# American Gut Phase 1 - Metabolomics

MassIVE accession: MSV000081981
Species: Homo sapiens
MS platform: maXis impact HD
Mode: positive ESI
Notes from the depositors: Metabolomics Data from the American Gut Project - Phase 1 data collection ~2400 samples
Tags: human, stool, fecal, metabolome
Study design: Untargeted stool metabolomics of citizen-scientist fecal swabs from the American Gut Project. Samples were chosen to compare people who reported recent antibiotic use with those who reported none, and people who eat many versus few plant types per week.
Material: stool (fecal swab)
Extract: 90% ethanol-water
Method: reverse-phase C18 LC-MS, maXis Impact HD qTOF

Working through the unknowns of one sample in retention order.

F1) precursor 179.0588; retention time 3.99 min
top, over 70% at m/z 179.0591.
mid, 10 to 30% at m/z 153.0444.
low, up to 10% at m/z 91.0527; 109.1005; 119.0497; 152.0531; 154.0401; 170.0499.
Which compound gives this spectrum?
Ion formula C12H7N2+; adduct and structure open. May be an in-source fragment.

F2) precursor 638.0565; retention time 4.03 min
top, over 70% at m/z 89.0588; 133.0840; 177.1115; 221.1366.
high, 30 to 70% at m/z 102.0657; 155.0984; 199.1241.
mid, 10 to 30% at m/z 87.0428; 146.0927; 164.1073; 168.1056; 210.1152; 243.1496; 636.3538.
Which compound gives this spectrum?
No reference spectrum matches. No confident formula. By mass alone: 89.0588 C4H9O2+, 87.0428 C4H7O2+. Often a marker: 89.0588 (polyethylene glycol unit); isomers are possible.

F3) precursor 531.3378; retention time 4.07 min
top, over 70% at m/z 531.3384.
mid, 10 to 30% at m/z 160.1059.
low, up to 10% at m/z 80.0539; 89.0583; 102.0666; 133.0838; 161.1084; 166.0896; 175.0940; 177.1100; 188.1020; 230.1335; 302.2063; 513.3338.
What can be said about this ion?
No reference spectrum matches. No confident formula. By mass alone: 89.0583 C4H9O2+. Often a marker: 89.0583 (polyethylene glycol unit); isomers are possible.

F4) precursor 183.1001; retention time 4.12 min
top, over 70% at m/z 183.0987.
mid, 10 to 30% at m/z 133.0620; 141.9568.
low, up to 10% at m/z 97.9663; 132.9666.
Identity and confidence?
Best ion formula, uncertain: C10H15O3+. This scan alone may not settle the call.

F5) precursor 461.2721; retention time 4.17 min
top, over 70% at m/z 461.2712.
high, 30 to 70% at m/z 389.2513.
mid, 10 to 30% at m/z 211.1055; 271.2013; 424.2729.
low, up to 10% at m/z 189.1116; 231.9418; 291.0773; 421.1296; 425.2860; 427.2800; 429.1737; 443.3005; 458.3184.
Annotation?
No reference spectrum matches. No confident formula.

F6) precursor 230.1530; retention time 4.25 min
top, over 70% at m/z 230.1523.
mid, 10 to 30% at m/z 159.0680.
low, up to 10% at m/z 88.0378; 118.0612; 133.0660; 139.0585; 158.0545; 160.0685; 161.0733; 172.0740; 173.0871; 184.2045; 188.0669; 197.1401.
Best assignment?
Ion formula C15H20NO+; adduct and structure open. This scan alone may not settle the call.

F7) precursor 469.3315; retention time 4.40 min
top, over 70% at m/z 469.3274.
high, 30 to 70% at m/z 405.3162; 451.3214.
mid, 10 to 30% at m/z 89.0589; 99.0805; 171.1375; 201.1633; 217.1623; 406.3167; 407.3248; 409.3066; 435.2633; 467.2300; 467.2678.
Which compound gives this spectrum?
Best ion formula, uncertain: C30H45O4+. This scan alone may not settle the call.

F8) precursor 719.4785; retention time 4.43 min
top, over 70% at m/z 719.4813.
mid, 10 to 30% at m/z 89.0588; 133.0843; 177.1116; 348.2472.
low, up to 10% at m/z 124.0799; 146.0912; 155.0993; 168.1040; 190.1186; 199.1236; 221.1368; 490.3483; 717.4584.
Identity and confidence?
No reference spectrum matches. No confident formula. By mass alone: 146.0912 C5H12N3O2+, 89.0588 C4H9O2+. Often a marker: 89.0588 (polyethylene glycol unit); isomers are possible.

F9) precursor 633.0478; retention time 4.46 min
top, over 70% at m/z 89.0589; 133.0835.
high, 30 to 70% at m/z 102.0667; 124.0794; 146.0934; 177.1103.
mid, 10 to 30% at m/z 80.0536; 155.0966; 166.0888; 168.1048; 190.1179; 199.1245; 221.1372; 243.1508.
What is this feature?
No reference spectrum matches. No confident formula. By mass alone: 89.0589 C4H9O2+. Often a marker: 89.0589 (polyethylene glycol unit); isomers are possible.

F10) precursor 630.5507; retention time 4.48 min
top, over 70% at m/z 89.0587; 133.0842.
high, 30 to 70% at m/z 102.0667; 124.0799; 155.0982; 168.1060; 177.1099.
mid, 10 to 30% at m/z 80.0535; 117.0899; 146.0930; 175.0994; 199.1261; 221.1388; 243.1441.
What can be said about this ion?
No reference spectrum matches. No confident formula. By mass alone: 117.0899 C6H13O2+, 89.0587 C4H9O2+. Often a marker: 89.0587 (polyethylene glycol unit); isomers are possible.

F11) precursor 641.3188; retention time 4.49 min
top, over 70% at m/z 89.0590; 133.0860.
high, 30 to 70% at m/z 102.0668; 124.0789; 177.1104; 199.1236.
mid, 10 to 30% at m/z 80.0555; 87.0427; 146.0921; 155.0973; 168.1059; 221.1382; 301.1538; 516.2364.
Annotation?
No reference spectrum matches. No confident formula. By mass alone: 89.0590 C4H9O2+, 87.0427 C4H7O2+. Often a marker: 89.0590 (polyethylene glycol unit); isomers are possible.

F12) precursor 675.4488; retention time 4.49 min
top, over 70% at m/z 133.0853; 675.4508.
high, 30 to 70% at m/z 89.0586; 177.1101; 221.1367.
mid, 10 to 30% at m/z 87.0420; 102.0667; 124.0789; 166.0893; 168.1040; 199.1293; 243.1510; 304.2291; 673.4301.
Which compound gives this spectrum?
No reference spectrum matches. No confident formula. By mass alone: 133.0853 C6H13O3+, 89.0586 C4H9O2+. Often a marker: 133.0853 (polyethylene glycol unit), 89.0586 (polyethylene glycol unit); isomers are possible.

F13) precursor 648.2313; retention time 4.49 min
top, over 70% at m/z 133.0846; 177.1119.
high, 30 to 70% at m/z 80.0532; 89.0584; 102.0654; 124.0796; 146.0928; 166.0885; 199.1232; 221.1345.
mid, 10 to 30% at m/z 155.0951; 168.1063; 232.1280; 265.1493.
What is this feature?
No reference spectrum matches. No confident formula. By mass alone: 133.0846 C6H13O3+, 102.0654 C3H8N3O+, 89.0584 C4H9O2+. Often a marker: 133.0846 (polyethylene glycol unit), 89.0584 (polyethylene glycol unit); isomers are possible.

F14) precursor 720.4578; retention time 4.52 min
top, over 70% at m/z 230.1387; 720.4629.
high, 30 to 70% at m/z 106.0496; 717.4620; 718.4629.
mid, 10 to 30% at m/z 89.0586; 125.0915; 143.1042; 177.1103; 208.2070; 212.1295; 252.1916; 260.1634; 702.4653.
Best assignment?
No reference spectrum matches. No confident formula. By mass alone: 106.0496 C3H8NO3+, 89.0586 C4H9O2+. Often a marker: 89.0586 (polyethylene glycol unit); isomers are possible.

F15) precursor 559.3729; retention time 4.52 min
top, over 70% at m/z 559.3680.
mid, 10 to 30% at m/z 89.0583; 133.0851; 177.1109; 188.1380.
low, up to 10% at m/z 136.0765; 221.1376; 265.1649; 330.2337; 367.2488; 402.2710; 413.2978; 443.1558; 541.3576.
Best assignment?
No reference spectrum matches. No confident formula. By mass alone: 133.0851 C6H13O3+. Often a marker: 133.0851 (polyethylene glycol unit); isomers are possible.
